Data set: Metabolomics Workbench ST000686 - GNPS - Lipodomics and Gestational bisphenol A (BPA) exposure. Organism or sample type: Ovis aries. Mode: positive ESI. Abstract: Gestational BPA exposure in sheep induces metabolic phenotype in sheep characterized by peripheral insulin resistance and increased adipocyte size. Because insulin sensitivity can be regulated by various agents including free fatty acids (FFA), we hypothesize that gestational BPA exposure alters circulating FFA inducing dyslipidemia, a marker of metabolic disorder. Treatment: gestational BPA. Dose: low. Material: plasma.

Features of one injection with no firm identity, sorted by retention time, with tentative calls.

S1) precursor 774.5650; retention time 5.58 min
86.0960:1 C5H12N+;
184.0721:20 C5H15NO4P+;
185.0721:1;
383.2510:1;
512.3375:1;
703.5718:1;
715.4835:1;
756.5534:4 C42H79NO8P+ (H2O lost);
774.5614:100 precursor
Best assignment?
Probably PC 34:2;O, C42H80NO9P, as [M+H]+.

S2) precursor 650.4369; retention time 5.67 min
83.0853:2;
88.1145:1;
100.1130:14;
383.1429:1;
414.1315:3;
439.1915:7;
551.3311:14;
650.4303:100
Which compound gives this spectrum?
Low-mass fragments fit 100.1130 C6H14N+, 83.0853 C6H11+. No formula scored well. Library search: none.

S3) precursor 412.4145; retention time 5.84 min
57.0713:1;
100.1115:4 C6H14N+;
100.1208:1;
109.0993:1;
184.0691:1;
212.2355:23;
227.1995:19 C14H27O2+ (C12H27N lost);
230.2477:7 C14H32NO+ (C12H22O lost);
371.2651:1;
412.4144:100 precursor
What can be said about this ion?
Ion C26H54NO2+, likely [M+H]+ of C26H53NO2; structure open. Class: Fatty Acyls. This scan alone may not settle the call.
Chance of each structure for C26H53NO2 [M+H]+: N-dodecyl-N-(2-hydroxyethyl)dodecanamide, CCCCCCCCCCCCN(CCO)C(=O)CCCCCCCCCCC: 0.16 | CCCCCCCCCCCCNCCOC(=O)CCCCCCCCCCC (in silico): 0.05 | other: 0.79

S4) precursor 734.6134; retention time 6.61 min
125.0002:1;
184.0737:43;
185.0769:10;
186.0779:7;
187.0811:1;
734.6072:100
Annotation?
Candidate ion formulas, none certain: C40H85N3O6P+ (89% of fragment height). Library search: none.

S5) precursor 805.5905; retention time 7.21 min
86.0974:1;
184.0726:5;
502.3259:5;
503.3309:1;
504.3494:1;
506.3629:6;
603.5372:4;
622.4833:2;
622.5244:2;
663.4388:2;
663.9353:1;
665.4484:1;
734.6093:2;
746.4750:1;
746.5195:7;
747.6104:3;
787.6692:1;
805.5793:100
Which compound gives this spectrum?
Mass differences fit C3H9N to 746.5195. Low-mass fragments fit 86.0974 C5H12N+. No formula scored well. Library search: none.

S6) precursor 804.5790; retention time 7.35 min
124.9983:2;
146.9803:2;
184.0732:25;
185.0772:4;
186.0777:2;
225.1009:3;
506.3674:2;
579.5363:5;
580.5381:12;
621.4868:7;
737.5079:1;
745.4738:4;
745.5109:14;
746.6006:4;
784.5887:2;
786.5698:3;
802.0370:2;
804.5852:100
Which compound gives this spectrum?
Mass differences fit H2O to 786.5698, C3H9N to 745.5109. No formula scored well. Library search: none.

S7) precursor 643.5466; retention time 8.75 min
135.1154:1;
147.1175:2 C11H15+;
149.1317:1;
161.1318:2 C12H17+;
215.1780:1;
243.2101:1;
257.2253:1;
275.1993:3 C18H27O2+;
287.2705:1;
341.3002:1;
342.3101:1;
367.3328:2;
369.3506:28 C27H45+;
608.5693:2;
625.5911:1;
625.6232:1;
641.4987:1;
643.5435:100 precursor
Which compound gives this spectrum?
Probably CE 18:5, C45H70O2, as [M+H]+.

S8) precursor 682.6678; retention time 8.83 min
264.2701:2 C18H34N+;
282.2770:3;
296.2932:2 C19H38NO+;
300.2887:2 C18H38NO2+;
314.3049:3 C19H40NO2+;
315.1927:3;
382.4033:2 C25H52NO+;
383.3145:13;
409.3295:8;
521.4547:2;
553.3375:2;
577.5162:10;
609.4078:2;
646.6498:8 C43H84NO2+ (2 H2O lost);
647.5928:2;
664.6577:46 C43H86NO3+ (H2O lost);
665.4582:4;
682.6695:100 precursor
Identity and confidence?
A weak lead: Cer 43:0;O3, C43H87NO4, [M+H]+.

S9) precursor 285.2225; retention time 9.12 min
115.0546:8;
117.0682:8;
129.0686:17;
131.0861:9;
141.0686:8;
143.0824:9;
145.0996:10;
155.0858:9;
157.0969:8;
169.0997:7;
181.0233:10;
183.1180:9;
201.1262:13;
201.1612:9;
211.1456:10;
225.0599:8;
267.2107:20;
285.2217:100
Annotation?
Composition C20H29O+; not identified further.

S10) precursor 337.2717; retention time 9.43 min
59.0628:10;
81.0716:3;
93.0701:5 C7H9+;
107.0859:4;
119.0851:5 C9H11+;
121.1006:4;
133.1003:4;
135.1161:9 C10H15+;
149.1320:4;
151.1115:11 C10H15O+ (C11H22O2 lost);
161.1323:5 C12H17+ (C9H20O3 lost);
179.1427:32 C12H19O+ (C9H18O2 lost);
216.9492:5;
259.2054:6 C18H27O+ (C3H10O2 lost);
277.2164:100 C18H29O2+ (C3H8O lost);
295.2276:16 C18H31O3+ (C3H6 lost);
319.1973:4;
337.2738:68 precursor
Identity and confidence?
Probably FA 21:3;O, C21H36O3, as [M+H]+.

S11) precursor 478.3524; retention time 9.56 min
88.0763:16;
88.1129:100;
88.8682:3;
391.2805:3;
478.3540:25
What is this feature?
Candidate ion formulas, none certain: C28H48NO5+ (75% of fragment height). The first would be C28H47NO5 as [M+H]+. Under C28H48NO5+: main product ions: 88.1129 C5H14N+, 88.0763 C4H10NO+. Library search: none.

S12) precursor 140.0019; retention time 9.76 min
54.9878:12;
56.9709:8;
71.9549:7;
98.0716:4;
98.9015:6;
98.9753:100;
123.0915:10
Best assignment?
Reads as inorganic or metal-containing ion.

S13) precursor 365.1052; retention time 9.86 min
81.0703:2 C6H9+;
88.1142:1;
145.0988:1;
157.1012:2;
171.1190:1;
183.1167:1;
185.0414:8 C6H10NaO5+ (C6H12O6 lost);
185.1330:1;
197.1312:1;
203.0517:17 C6H12NaO6+ (C6H10O5 lost);
211.1441:2;
225.1616:2;
239.1825:1;
252.1819:1;
304.9090:1;
320.2915:2;
320.9720:1;
365.1044:100 precursor
What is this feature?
Tentative composition C12H22NaO11+.

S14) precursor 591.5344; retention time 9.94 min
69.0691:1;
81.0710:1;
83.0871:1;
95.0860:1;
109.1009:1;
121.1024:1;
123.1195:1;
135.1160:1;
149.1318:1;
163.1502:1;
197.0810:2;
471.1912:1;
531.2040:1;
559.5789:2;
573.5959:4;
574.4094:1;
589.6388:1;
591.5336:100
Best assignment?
Low-mass fragments fit 121.1024 C9H13+, 109.1009 C8H13+, 95.0860 C7H11+, 81.0710 C6H9+, 69.0691 C5H9+. No formula scored well. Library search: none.

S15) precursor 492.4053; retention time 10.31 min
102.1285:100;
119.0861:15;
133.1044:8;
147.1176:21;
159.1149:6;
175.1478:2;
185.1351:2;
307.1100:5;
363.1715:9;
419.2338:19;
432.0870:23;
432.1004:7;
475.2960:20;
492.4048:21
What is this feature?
Low-mass fragments fit 147.1176 C11H15+, 119.0861 C9H11+, 102.1285 C6H16N+. Candidate ion formulas, none certain: C30H54NO4+ (43% of fragment height). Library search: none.

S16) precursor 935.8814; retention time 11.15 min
552.4989:2 C34H66NO4+;
577.5157:1;
578.5148:1 C36H68NO4+;
579.5336:1 C37H71O4+;
605.5461:5;
606.5508:13 C38H72NO4+;
607.5641:5 C39H75O4+;
608.5635:1 C38H74NO4+;
619.5618:2;
620.5668:1;
633.5801:4;
634.5808:9 C40H76NO4+;
635.5905:4;
636.6003:12;
661.6093:2;
662.6144:4;
932.8814:1;
935.8803:100 precursor
What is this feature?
Tentative composition C58H115N2O6+. This ion alone may not settle the call.
